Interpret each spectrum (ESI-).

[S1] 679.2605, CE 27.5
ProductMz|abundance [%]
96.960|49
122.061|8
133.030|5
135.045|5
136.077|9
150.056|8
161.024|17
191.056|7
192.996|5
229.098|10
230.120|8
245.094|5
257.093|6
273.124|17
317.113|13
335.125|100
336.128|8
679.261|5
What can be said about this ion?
By mass alone: 150.056 C8H8NO2-, 136.077 C8H10NO-, 122.061 C7H8NO-. No confident formula. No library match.

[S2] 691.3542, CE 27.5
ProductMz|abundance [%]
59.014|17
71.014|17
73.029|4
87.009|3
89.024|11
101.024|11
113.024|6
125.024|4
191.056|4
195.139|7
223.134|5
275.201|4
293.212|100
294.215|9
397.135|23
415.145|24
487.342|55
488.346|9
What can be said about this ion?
Best ion formula, uncertain: C33H55O15-. Estimated probability 0.80.
Fragment ions: m/z 59.014 C2H3O2-; m/z 71.014 C3H3O2-; m/z 89.024 C3H5O3-; m/z 101.024 C4H5O3-; m/z 113.024 C5H5O3-; m/z 195.139 C12H19O2-; m/z 223.134 C13H19O3-; m/z 293.212 C18H29O3-; m/z 397.135 C15H25O12-; m/z 415.145 C15H27O13-; m/z 487.342 C30H47O5-

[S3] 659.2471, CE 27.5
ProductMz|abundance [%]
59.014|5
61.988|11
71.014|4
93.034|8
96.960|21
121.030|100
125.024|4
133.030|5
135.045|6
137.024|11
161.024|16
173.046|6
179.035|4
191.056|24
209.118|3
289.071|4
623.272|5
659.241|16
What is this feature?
Best ion formula, uncertain: C31H44ClO13-. Estimated probability 0.63.
Fragment ions: m/z 59.014 C2H3O2-; m/z 93.034 C6H5O-; m/z 121.030 C7H5O2-; m/z 133.030 C8H5O2-; m/z 135.045 C8H7O2-; m/z 137.024 C7H5O3-; m/z 161.024 C9H5O3-; m/z 173.046 C7H9O5-; m/z 191.056 C7H11O6-; m/z 623.272 C31H43O13- (HCl lost)

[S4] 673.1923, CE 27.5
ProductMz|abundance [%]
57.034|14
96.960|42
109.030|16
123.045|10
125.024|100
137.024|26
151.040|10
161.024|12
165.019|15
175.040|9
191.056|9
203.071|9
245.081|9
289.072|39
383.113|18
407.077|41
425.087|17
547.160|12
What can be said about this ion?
Ion C36H33O13-, likely [M-H]- of C36H34O13; structure open. Estimated probability 0.81.
Fragment ions: m/z 57.034 C3H5O-; m/z 109.030 C6H5O2-; m/z 123.045 C7H7O2-; m/z 125.024 C6H5O3-; m/z 137.024 C7H5O3-; m/z 151.040 C8H7O3-; m/z 161.024 C9H5O3-; m/z 165.019 C8H5O4-; m/z 175.040 C10H7O3-; m/z 191.056 C7H11O6-; m/z 203.071 C12H11O3-; m/z 289.072 C15H13O6-; m/z 383.113 C21H19O7-; m/z 425.087 C22H17O9-

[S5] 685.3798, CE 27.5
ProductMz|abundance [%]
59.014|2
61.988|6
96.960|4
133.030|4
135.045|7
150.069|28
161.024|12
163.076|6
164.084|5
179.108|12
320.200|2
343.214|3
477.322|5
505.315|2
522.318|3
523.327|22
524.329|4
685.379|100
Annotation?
Best ion formula, uncertain: C35H57O13-. Estimated probability 0.81.
Fragment ions: m/z 59.014 C2H3O2-; m/z 133.030 C8H5O2-; m/z 135.045 C8H7O2-; m/z 150.069 C9H10O2-•; m/z 161.024 C9H5O3-; m/z 163.076 C10H11O2-; m/z 164.084 C10H12O2-•; m/z 179.108 C11H15O2-; m/z 343.214 C18H31O6-; m/z 477.322 C28H45O6-; m/z 523.327 C29H47O8- (C6H10O5 lost); m/z 685.379 precursor

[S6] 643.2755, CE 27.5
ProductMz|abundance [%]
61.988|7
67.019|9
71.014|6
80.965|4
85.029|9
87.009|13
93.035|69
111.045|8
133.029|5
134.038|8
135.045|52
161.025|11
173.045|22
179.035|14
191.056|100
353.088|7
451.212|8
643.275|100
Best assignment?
Best ion formula, uncertain: C34H43O12-. Estimated probability 0.81.
Fragment ions: m/z 67.019 C4H3O-; m/z 71.014 C3H3O2-; m/z 85.029 C4H5O2-; m/z 87.009 C3H3O3-; m/z 93.035 C6H5O-; m/z 111.045 C6H7O2-; m/z 133.029 C8H5O2-; m/z 135.045 C8H7O2-; m/z 161.025 C9H5O3-; m/z 173.045 C7H9O5-; m/z 179.035 C9H7O4-; m/z 191.056 C7H11O6-; m/z 353.088 C16H17O9-; m/z 643.275 precursor

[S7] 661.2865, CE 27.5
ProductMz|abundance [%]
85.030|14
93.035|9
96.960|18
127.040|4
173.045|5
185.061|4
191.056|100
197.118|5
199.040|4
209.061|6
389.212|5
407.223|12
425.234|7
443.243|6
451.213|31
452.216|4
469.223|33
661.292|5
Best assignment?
By mass alone: 93.035 C6H5O-, 85.030 C4H5O2-. No confident formula. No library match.

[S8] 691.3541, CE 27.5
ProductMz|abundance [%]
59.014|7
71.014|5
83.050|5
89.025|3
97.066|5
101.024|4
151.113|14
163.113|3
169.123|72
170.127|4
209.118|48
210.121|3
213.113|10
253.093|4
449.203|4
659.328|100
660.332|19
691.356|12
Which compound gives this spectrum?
Tentatively the lipid MGDG 24:3;O5 (C33H56O15, [M-H]-). Estimated probability 0.56.
Fragment ions: m/z 59.014 C2H3O2-; m/z 71.014 C3H3O2-; m/z 83.050 C5H7O-; m/z 97.066 C6H9O-; m/z 101.024 C4H5O3-; m/z 151.113 C10H15O-; m/z 169.123 C10H17O2-; m/z 209.118 C12H17O3-; m/z 213.113 C11H17O4-; m/z 659.328 C32H51O14- (CH4O lost); m/z 691.356 precursor

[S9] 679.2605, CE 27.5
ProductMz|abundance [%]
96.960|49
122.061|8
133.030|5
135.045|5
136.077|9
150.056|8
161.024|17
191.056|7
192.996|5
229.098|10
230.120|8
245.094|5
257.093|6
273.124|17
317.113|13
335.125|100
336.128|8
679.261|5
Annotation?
By mass alone: 150.056 C8H8NO2-, 136.077 C8H10NO-, 122.061 C7H8NO-. No confident formula. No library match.

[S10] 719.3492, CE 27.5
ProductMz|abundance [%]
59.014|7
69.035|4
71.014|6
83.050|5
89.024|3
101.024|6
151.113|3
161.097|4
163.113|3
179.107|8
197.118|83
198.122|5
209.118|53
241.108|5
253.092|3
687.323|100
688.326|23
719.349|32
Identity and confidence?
Best ion formula, uncertain: C34H55O16-. Estimated probability 0.59.
Fragment ions: m/z 59.014 C2H3O2-; m/z 71.014 C3H3O2-; m/z 83.050 C5H7O-; m/z 101.024 C4H5O3-; m/z 161.097 C11H13O-; m/z 179.107 C11H15O2-; m/z 197.118 C11H17O3-; m/z 209.118 C12H17O3-; m/z 241.108 C12H17O5-; m/z 687.323 C33H51O15- (CH4O lost); m/z 719.349 precursor

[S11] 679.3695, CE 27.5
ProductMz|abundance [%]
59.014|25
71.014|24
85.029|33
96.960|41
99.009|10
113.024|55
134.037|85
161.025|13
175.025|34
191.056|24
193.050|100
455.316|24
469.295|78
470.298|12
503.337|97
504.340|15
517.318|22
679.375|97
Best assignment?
Best ion formula, uncertain: C36H55O12-. Estimated probability 0.89.
Fragment ions: m/z 59.014 C2H3O2-; m/z 71.014 C3H3O2-; m/z 85.029 C4H5O2-; m/z 99.009 C4H3O3-; m/z 113.024 C5H5O3-; m/z 134.037 C8H6O2-•; m/z 161.025 C9H5O3-; m/z 175.025 C6H7O6-; m/z 191.056 C7H11O6-; m/z 193.050 C10H9O4-; m/z 455.316 C29H43O4-; m/z 503.337 C30H47O6- (C6H8O6 lost); m/z 517.318 C30H45O7- (C6H10O5 lost); m/z 679.375 precursor

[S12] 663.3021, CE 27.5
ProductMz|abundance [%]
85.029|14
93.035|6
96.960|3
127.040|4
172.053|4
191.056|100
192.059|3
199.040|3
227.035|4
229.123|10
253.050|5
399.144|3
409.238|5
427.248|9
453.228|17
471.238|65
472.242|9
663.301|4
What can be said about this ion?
Best ion formula, uncertain: C34H47O13-. Estimated probability 0.78.
Fragment ions: m/z 85.029 C4H5O2-; m/z 93.035 C6H5O-; m/z 191.056 C7H11O6-; m/z 229.123 C15H17O2-; m/z 253.050 C15H9O4-; m/z 409.238 C26H33O4-; m/z 427.248 C26H35O5-; m/z 453.228 C27H33O6-; m/z 471.238 C27H35O7- (C7H12O6 lost); m/z 663.301 precursor

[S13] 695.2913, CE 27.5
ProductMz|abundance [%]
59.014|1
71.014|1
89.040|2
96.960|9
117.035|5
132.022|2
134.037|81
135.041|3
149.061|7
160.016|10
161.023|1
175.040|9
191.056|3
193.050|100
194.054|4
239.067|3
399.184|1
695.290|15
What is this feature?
Best ion formula, uncertain: C34H47O15-. Estimated probability 0.51.
Fragment ions: m/z 117.035 C8H5O-; m/z 134.037 C8H6O2-•; m/z 149.061 C9H9O2-; m/z 175.040 C10H7O3-; m/z 193.050 C10H9O4-; m/z 695.290 precursor

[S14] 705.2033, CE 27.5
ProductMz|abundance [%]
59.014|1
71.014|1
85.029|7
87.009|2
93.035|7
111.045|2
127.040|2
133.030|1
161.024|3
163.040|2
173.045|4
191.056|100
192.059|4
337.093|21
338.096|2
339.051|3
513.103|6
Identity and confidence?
Best ion formula, uncertain: C33H37O17-. Estimated probability 0.77.
Fragment ions: m/z 85.029 C4H5O2-; m/z 93.035 C6H5O-; m/z 173.045 C7H9O5-; m/z 191.056 C7H11O6-; m/z 337.093 C16H17O8-

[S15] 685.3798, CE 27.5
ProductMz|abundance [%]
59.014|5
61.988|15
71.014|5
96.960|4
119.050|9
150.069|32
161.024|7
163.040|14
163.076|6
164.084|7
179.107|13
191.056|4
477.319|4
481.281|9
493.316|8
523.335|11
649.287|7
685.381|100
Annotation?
By mass alone: 71.014 C3H3O2-, 59.014 C2H3O2-. No confident formula. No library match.

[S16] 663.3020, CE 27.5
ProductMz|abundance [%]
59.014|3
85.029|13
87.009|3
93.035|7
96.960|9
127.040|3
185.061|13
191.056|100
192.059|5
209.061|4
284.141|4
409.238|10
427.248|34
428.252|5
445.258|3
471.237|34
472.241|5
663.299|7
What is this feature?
Best ion formula, uncertain: C34H47O13-. Estimated probability 0.78.
Fragment ions: m/z 85.029 C4H5O2-; m/z 93.035 C6H5O-; m/z 185.061 C12H9O2-; m/z 191.056 C7H11O6-; m/z 209.061 C14H9O2-; m/z 663.299 precursor

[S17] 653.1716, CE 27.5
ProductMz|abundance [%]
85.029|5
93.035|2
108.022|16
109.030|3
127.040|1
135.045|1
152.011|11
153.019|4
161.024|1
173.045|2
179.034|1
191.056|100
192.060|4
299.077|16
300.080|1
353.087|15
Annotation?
Ion C29H33O17-, likely [M-H]- of C29H34O17; structure open. Estimated probability 0.72.
Fragment ions: m/z 85.029 C4H5O2-; m/z 108.022 C6H4O2-•; m/z 152.011 C7H4O4-•; m/z 191.056 C7H11O6-; m/z 299.077 C13H15O8-

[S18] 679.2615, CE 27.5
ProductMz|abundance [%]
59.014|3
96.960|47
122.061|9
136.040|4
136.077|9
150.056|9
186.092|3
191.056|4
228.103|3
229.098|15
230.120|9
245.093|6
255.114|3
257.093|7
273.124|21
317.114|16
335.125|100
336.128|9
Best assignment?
By mass alone: 150.056 C8H8NO2-, 136.077 C8H10NO-, 122.061 C7H8NO-. No confident formula. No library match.

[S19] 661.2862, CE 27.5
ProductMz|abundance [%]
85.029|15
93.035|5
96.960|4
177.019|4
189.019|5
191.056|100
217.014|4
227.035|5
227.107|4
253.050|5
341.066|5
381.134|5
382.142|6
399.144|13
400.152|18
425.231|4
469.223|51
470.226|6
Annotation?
Best ion formula, uncertain: C34H45O13-. Estimated probability 0.63.
Fragment ions: m/z 85.029 C4H5O2-; m/z 93.035 C6H5O-; m/z 191.056 C7H11O6-; m/z 227.035 C13H7O4-; m/z 227.107 C15H15O2-; m/z 253.050 C15H9O4-; m/z 341.066 C18H13O7-; m/z 399.144 C22H23O7-; m/z 469.223 C27H33O7- (C7H12O6 lost)

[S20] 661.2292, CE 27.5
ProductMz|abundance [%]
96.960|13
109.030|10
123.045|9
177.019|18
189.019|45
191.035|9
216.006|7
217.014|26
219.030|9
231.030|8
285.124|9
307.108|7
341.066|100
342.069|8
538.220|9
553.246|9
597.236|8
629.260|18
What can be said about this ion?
Best ion formula, uncertain: C36H37O12-. Estimated probability 0.76.
Fragment ions: m/z 109.030 C6H5O2-; m/z 123.045 C7H7O2-; m/z 177.019 C9H5O4-; m/z 191.035 C10H7O4-; m/z 219.030 C11H7O5-; m/z 231.030 C12H7O5-; m/z 341.066 C18H13O7-

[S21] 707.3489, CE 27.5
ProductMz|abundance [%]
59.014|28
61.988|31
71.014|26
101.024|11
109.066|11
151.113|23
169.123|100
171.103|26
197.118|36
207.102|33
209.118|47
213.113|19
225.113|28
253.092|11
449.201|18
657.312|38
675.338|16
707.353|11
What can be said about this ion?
Best ion formula, uncertain: C33H55O16-. Estimated probability 0.63.
Fragment ions: m/z 59.014 C2H3O2-; m/z 71.014 C3H3O2-; m/z 101.024 C4H5O3-; m/z 109.066 C7H9O-; m/z 151.113 C10H15O-; m/z 169.123 C10H17O2-; m/z 171.103 C9H15O3-; m/z 197.118 C11H17O3-; m/z 207.102 C12H15O3-; m/z 209.118 C12H17O3-; m/z 213.113 C11H17O4-; m/z 225.113 C12H17O4-; m/z 657.312 C32H49O14- (CH6O2 lost); m/z 707.353 precursor

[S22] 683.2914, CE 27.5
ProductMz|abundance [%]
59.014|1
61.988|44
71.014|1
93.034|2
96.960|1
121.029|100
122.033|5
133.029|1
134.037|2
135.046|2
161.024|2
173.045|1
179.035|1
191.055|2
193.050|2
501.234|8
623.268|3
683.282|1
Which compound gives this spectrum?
Best ion formula, uncertain: C33H47O15-. Estimated probability 0.65.
Fragment ions: m/z 121.029 C7H5O2-; m/z 501.234 C24H37O11- (C9H10O4 lost)

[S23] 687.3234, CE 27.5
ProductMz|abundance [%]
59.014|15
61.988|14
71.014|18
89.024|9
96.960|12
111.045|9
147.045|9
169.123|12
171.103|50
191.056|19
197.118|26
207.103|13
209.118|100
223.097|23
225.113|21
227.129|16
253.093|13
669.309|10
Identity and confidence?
Best ion formula, uncertain: C33H51O15-. Estimated probability 0.81.
Fragment ions: m/z 59.014 C2H3O2-; m/z 71.014 C3H3O2-; m/z 89.024 C3H5O3-; m/z 111.045 C6H7O2-; m/z 147.045 C9H7O2-; m/z 169.123 C10H17O2-; m/z 171.103 C9H15O3-; m/z 191.056 C7H11O6-; m/z 197.118 C11H17O3-; m/z 207.103 C12H15O3-; m/z 209.118 C12H17O3-; m/z 223.097 C12H15O4-; m/z 225.113 C12H17O4-; m/z 227.129 C12H19O4-; m/z 253.093 C9H17O8-

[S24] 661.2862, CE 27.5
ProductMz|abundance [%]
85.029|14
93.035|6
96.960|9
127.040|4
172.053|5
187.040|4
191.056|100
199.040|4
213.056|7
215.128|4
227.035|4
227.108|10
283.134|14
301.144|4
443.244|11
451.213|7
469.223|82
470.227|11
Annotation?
Best ion formula, uncertain: C34H45O13-. Estimated probability 0.63.
Fragment ions: m/z 85.029 C4H5O2-; m/z 93.035 C6H5O-; m/z 191.056 C7H11O6-; m/z 213.056 C13H9O3-; m/z 215.128 C11H19O4-; m/z 227.035 C13H7O4-; m/z 227.108 C15H15O2-; m/z 283.134 C18H19O3-; m/z 443.244 C26H35O6-; m/z 451.213 C27H31O6-; m/z 469.223 C27H33O7- (C7H12O6 lost)

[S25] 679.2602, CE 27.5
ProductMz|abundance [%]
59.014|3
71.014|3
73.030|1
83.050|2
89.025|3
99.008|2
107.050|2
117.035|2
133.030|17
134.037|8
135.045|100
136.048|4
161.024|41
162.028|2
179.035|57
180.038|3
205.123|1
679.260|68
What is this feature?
Best ion formula, uncertain: C33H43O15-. Estimated probability 0.51.
Fragment ions: m/z 133.030 C8H5O2-; m/z 135.045 C8H7O2-; m/z 161.024 C9H5O3-; m/z 179.035 C9H7O4-; m/z 679.260 precursor

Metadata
Organism listed for the study: Coffea arabica
MS platform: Q Exactive
Dataset: Reference metabolome of Coffea arabica, several tissues, redundant spectra removed
